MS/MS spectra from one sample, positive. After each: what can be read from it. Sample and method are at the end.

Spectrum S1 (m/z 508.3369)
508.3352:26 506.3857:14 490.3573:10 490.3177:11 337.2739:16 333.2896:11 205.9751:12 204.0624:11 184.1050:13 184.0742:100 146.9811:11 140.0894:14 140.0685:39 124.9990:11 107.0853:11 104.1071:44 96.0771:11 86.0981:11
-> Ion formula probably C25H51NO7P+. Likely class: Glycerophospholipids. (p = 0.57). RT = 6.7 min

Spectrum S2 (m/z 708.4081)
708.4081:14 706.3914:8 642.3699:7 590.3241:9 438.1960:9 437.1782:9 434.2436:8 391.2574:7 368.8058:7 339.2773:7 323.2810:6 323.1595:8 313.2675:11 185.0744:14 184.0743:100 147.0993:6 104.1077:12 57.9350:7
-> Small ions: 104.1077 C5H14NO+. No confident formula. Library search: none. RT = 6.7 min

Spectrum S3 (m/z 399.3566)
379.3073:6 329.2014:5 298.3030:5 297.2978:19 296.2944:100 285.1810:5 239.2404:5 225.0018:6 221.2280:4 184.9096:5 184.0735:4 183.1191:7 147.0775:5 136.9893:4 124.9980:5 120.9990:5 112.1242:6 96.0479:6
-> C23H47N2O3+; most likely C23H46N2O3 as [M+H]+. No structure assigned. (p = 0.90). RT = 6.8 min.
Structure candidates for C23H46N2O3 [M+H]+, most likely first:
pendecamaine, CCCCCCCCCCCCCCCC(=O)NCCC[N+](C)(C)CC(=O)[O-] (0.50)
other (0.50)

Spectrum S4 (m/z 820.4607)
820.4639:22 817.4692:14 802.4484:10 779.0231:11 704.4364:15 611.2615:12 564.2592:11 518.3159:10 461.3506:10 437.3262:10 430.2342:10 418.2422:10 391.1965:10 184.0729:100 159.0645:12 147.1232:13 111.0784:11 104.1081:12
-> Neutral losses: H2O to 802.4484. Small ions: 147.1232 C5H15N4O+. No confident formula. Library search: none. RT = 6.9 min

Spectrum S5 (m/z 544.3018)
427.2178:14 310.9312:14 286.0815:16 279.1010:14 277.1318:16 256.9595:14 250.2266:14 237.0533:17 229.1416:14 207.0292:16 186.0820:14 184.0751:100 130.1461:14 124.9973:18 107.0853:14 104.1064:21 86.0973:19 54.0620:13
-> Small ions: 107.0853 C8H11+, 104.1064 C5H14NO+, 86.0973 C5H12N+. Possible markers: 104.1064 (choline). No confident formula. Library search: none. RT = 5.2 min

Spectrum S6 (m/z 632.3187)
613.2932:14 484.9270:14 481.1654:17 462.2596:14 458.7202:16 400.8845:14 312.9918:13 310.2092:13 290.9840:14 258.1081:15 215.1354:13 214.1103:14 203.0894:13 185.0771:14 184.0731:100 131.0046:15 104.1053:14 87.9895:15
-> Ion formula probably C30H51NO11P+. A better scan would help confirm this. RT = 4.8 min

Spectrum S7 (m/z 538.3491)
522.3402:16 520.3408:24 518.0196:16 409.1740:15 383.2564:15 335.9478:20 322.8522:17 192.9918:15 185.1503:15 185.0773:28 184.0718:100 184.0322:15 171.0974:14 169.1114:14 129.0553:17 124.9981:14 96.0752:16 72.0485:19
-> Neutral losses: H2O to 520.3408. Ion formula C26H53NO8P+; adduct and structure open. RT = 5.8 min

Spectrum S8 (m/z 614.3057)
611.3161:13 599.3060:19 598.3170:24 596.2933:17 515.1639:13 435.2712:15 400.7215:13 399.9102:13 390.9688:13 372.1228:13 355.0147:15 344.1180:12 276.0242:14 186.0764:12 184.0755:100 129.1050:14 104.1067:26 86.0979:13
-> Neutral losses: H2O to 596.2933. Small ions: 104.1067 C5H14NO+. Possible markers: 104.1067 (choline). No confident formula. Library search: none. RT = 4.6 min

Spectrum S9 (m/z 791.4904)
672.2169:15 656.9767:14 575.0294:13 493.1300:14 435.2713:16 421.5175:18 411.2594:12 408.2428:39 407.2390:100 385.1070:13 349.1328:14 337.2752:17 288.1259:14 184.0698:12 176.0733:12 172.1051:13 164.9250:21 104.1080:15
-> Ion formula probably C42H72NaO12+. Much of the strong signal is not assigned to this ion. RT = 6.3 min

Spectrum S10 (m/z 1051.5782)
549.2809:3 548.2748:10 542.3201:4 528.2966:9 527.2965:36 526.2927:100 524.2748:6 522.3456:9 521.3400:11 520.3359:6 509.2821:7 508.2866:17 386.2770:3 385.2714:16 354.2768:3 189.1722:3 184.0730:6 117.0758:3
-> Ion formula probably C54H89N2O14P2+. Much of the strong signal is not assigned to this ion. RT = 6.6 min

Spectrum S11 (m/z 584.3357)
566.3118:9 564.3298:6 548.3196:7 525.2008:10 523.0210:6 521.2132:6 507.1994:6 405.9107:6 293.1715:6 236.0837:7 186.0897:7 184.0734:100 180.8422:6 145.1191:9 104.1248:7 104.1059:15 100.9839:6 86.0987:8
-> Ion formula probably C30H51NO8P+. (p = 0.83). RT = 5.5 min

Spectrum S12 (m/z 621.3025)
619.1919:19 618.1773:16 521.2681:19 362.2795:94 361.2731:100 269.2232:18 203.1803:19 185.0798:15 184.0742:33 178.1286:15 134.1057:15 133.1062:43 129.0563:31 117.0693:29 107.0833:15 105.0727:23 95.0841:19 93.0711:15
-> Small ions: 117.0693 C9H9+. No confident formula. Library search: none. RT = 6.4 min

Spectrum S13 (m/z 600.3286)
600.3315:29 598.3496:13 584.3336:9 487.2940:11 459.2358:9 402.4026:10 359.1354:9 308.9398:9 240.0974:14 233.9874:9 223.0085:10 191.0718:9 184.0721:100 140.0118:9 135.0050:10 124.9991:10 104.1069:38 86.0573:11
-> Ion formula probably C30H51NO9P+. Likely class: Glycerophospholipids. (p = 0.81). RT = 5.7 min

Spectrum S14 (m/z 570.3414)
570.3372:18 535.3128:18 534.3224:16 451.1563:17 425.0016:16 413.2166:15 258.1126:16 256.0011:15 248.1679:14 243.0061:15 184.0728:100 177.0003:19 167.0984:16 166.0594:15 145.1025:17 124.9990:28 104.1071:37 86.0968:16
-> Neutral losses: 2 H2O to 534.3224. Small ions: 104.1071 C5H14NO+, 86.0968 C5H12N+. Possible markers: 104.1071 (choline). No confident formula. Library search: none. RT = 4.4 min

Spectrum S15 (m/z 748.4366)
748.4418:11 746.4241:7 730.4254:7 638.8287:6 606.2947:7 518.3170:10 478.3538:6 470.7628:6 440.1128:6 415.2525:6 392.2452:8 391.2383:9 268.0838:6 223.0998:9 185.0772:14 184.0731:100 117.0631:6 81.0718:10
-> Ranked ion formulas (unconfirmed): C39H62N3O11+ (score 0.20, explains 71%). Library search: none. RT = 6.9 min

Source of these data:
Sample origin: Mus musculus
Instrument: maXis
Extract: ethanol-water (9:1)
Genotype: specific pathogen free
Health: healthy
Sex: female
Method: extraction ethanol-water (9:1); C18 positive ESI
Dataset: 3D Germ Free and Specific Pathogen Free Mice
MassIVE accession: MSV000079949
